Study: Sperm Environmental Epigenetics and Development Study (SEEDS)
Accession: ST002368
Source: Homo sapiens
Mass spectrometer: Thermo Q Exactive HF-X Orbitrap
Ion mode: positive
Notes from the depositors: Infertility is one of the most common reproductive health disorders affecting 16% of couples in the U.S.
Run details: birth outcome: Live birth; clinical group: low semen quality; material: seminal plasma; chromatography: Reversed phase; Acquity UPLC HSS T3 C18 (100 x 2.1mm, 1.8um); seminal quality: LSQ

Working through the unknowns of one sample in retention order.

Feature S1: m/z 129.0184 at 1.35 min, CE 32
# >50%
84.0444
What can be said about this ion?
Composition C5H5O4+; not identified further. This ion alone may not settle the call. Much of the strong signal is not assigned to this ion.

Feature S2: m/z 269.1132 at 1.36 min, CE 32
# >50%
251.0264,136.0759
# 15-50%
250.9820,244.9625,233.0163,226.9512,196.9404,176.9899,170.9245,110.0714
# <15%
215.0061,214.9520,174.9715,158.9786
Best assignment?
Ion C12H17N2O5+, likely [M+H]+ of C12H16N2O5; structure open. Much of the strong signal is not assigned to this ion. The spectrum may be mixed.

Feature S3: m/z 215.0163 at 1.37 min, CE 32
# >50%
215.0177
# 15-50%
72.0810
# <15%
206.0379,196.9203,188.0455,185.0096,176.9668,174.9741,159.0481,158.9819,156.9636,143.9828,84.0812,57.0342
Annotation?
No confident formula. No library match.

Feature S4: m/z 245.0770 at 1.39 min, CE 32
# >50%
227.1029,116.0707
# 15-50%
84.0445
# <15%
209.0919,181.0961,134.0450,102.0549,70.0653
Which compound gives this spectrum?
Peaks explained: 134.0450 C4H8NO4+, 116.0707 C5H10NO2+, 102.0549 C4H8NO2+, 84.0445 C4H6NO+, 70.0653 C4H8N+. Ion C9H13N2O6+, likely [M+H]+ of C9H12N2O6; structure open. The spectrum may be mixed.
Chance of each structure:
- 0.18 NC(CCC(=O)O)C(=O)NC(CC(=O)O)C(=O)O as [M+H-H2O]+
- 0.13 PyroGlu-Asp, O=C(O)CC(NC(=O)C1CCC(=O)N1)C(=O)O as [M+H]+
- 0.69 something else

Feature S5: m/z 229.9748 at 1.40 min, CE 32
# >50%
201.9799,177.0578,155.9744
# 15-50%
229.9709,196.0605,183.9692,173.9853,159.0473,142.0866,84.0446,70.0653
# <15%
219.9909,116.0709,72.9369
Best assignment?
Reads as iron adduct ion (FeC6H8NO5+). The spectrum may be mixed.

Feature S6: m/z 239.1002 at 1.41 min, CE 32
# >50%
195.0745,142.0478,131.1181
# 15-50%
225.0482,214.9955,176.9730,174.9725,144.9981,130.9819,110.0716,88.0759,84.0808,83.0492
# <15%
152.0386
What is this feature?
Low-mass fragments fit 131.1181 C6H15N2O+, 110.0716 C5H8N3+, 88.0759 C4H10NO+, 84.0808 C5H10N+, 83.0492 C5H7O+. Ranked ion formulas (unconfirmed): C9H16N2NaO4+, score 0.10. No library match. The spectrum may be mixed.

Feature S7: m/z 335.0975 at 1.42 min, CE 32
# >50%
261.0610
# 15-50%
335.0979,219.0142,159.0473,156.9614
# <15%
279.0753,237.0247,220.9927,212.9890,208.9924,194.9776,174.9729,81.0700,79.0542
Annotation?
Low-mass fragments fit 81.0700 C6H9+, 79.0542 C6H7+. Ranked ion formulas (unconfirmed): C13H19O10+, score 0.66. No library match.

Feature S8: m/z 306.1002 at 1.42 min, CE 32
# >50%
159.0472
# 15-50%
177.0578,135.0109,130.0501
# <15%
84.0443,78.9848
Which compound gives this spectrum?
Mass differences fit C5H7NO3 to 177.0578. Ranked ion formulas (unconfirmed): C12H20NO6S+, score 0.88. Top candidate: [M+H]+ of C12H19NO6S. Assuming C12H20NO6S+: assigned ions: 177.0578 C7H13O3S+, 159.0472 C7H11O2S+, 135.0109 C4H7O3S+, 130.0501 C5H8NO3+. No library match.

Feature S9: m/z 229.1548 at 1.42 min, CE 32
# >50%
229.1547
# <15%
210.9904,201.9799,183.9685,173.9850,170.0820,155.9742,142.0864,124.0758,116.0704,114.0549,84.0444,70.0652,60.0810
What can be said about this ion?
Peaks explained: 142.0864 C7H12NO2+, 124.0758 C7H10NO+, 116.0704 C5H10NO2+, 84.0444 C4H6NO+, 70.0652 C4H8N+, 60.0810 C3H10N+. Tentative composition C11H21N2O3+. Class: Carboxylic acids and derivatives.

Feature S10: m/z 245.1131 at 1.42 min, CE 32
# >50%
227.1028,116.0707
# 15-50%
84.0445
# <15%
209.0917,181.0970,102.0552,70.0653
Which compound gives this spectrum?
Mass differences fit H2O to 227.1028, 2 H2O to 209.0917, CH2O2 + H2O to 181.0970, C5H7NO3 to 116.0707. Main product ions: 227.1028 C10H15N2O4+, 209.0917 C10H13N2O3+, 181.0970 C9H13N2O2+, 116.0707 C5H10NO2+, 84.0445 C4H6NO+, 70.0653 C4H8N+. Tentatively Glu-Pro, NC(CCC(=O)O)C(=O)N1CCCC1C(=O)O or a related isomer (C10H16N2O5, [M+H]+). Class: Carboxylic acids and derivatives.
Chance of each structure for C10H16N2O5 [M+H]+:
- 0.69 Glu-Pro, NC(CCC(=O)O)C(=O)N1CCCC1C(=O)O
- 0.31 something else

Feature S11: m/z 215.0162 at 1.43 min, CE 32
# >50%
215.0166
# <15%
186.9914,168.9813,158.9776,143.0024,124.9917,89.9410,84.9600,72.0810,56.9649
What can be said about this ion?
Composition C6H8NaO7+; not identified further. This ion alone may not settle the call.

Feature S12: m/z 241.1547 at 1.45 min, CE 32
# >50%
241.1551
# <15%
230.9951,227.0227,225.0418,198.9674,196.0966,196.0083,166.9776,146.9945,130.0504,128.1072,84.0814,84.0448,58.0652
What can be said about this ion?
Mass differences fit C2H7N to 196.0966. Main product ions: 196.0966 C10H14NO3+, 128.1072 C7H14NO+, 84.0814 C5H10N+, 84.0448 C4H6NO+. Tentative composition C12H21N2O3+.

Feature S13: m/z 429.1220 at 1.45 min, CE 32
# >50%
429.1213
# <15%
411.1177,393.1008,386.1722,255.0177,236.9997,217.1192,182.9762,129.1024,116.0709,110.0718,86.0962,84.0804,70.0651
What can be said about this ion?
Mass differences fit 2 H2O to 393.1008. Low-mass fragments fit 129.1024 C6H13N2O+, 116.0709 C5H10NO2+, 86.0962 C5H12N+, 84.0804 C5H10N+, 70.0651 C4H8N+. No confident formula. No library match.

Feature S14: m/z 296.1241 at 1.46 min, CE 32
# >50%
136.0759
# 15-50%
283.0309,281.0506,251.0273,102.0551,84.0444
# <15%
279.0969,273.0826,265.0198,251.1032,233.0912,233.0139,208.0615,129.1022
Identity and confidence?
Mass differences fit NH3 to 279.0969, CH3NO to 251.1032. Fragment formulas: 208.0615 C10H10NO4+, 136.0759 C8H10NO+, 102.0551 C4H8NO2+, 84.0444 C4H6NO+. Ion C13H18N3O5+, likely [M+H]+ of C13H17N3O5; structure open.

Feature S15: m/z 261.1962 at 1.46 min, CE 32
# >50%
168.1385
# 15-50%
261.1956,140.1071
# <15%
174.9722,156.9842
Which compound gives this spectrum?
Peaks explained: 168.1385 C10H18NO+, 140.1071 C8H14NO+. Tentative composition C16H25N2O+.

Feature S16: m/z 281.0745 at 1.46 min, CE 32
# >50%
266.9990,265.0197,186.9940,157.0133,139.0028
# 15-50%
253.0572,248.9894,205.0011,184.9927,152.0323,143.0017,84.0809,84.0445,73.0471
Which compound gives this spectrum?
Reads as siloxane background ion. This scan alone may not settle the call. The spectrum may be mixed.

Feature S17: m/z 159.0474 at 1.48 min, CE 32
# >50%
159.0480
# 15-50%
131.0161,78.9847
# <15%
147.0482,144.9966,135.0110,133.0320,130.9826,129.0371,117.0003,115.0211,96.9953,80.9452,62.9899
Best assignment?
Mass differences fit C2H4 to 131.0161, CH2O to 129.0371, C3H6 to 117.0003. Tentative composition C7H11O2S+. This ion alone may not settle the call.

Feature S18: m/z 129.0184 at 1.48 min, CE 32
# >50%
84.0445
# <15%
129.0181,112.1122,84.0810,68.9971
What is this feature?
Mass differences fit C2H4O2 to 68.9971. Composition C5H5O4+; not identified further. This ion alone may not settle the call. Much of the strong signal is not assigned to this ion.

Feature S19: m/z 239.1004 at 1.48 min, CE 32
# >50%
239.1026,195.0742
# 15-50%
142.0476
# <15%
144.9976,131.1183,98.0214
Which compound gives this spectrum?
Ranked ion formulas (unconfirmed): C9H16N2NaO4+, score 0.54. Top candidate: [M+Na]+ of C9H16N2O4. Assuming C9H16N2NaO4+: fragment formulas: 195.0742 C7H12N2NaO3+, 142.0476 C4H9NNaO3+, 131.1183 C6H15N2O+, 98.0214 C2H5NNaO2+. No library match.

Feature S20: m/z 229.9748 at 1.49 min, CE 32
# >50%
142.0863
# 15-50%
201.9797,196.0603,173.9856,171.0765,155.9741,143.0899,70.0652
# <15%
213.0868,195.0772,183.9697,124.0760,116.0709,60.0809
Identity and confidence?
Reads as iron adduct ion (FeC6H8NO5+).

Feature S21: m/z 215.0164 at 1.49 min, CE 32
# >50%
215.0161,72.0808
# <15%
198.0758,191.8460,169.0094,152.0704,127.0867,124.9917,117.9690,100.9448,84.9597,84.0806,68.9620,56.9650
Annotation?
No confident formula. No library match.

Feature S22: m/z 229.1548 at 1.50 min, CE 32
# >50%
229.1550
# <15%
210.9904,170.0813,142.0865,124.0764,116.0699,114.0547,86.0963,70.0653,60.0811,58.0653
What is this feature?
Peaks explained: 142.0865 C7H12NO2+, 124.0764 C7H10NO+, 70.0653 C4H8N+, 60.0811 C3H10N+. Likely Tmap, CC(C(=O)N1CCCC1C(=O)[O-])[N+](C)(C)C (C11H21N2O3, [M]+).
Chance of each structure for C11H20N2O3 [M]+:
- 0.70 Tmap, CC(C(=O)N1CCCC1C(=O)[O-])[N+](C)(C)C
- 0.30 something else

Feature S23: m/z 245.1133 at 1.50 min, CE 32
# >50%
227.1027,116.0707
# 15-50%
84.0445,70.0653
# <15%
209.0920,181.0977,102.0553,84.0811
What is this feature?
Mass differences fit H2O to 227.1027, 2 H2O to 209.0920, CH2O2 + H2O to 181.0977, C5H7NO3 to 116.0707. Peaks explained: 227.1027 C10H15N2O4+, 116.0707 C5H10NO2+. Tentatively Glu-Pro, NC(CCC(=O)O)C(=O)N1CCCC1C(=O)O or a related isomer (C10H16N2O5, [M+H]+).
Chance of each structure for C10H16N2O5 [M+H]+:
- 0.69 Glu-Pro, NC(CCC(=O)O)C(=O)N1CCCC1C(=O)O
- 0.31 something else

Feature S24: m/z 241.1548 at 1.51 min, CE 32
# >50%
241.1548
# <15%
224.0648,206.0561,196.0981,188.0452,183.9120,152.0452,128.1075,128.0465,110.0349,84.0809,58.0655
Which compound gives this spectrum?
Mass differences fit C2H7N to 196.0981. Tentative composition C12H21N2O3+. This scan alone may not settle the call.

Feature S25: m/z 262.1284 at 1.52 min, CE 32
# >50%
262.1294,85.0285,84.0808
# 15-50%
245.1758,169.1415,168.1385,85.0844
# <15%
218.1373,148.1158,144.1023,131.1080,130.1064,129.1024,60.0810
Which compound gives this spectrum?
Main product ions: 144.1023 C7H14NO2+, 85.0285 C4H5O2+, 84.0808 C5H10N+, 60.0810 C3H10N+. A weak lead: CAR 4:1;O2, C11H19NO6, [M+H]+. The spectrum may be mixed.

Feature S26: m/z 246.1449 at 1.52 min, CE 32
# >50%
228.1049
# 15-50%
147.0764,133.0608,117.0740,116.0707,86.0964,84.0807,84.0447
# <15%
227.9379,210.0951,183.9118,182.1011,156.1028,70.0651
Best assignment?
Fragments: 116.0707 C5H10NO2+, 86.0964 C5H12N+, 84.0807 C5H10N+, 84.0447 C4H6NO+. Ion C10H20N3O4+, likely [M+H]+ of C10H19N3O4; structure open. The spectrum may be mixed.

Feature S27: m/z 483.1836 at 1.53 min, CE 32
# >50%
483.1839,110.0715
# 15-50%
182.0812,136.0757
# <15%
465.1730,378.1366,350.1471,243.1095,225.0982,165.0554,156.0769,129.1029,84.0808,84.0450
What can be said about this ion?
Mass differences fit H2O to 465.1730. Low-mass fragments fit 156.0769 C6H10N3O2+, 136.0757 C8H10NO+, 129.1029 C6H13N2O+, 110.0715 C5H8N3+, 84.0808 C5H10N+. Ranked ion formulas (unconfirmed): C19H27N6O9+, score 0.30. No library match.

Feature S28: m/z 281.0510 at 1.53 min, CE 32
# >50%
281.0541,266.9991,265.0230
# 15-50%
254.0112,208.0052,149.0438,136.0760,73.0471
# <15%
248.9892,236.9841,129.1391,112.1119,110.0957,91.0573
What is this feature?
Reads as metal adduct ion.

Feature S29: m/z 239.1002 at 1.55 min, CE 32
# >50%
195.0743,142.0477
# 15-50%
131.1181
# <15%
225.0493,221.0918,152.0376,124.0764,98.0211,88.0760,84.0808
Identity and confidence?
Ranked ion formulas (unconfirmed): C9H16N2NaO4+, score 0.52. Top candidate: [M+Na]+ of C9H16N2O4. Assuming C9H16N2NaO4+: main product ions: 195.0743 C7H12N2NaO3+, 142.0477 C4H9NNaO3+, 131.1181 C6H15N2O+. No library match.
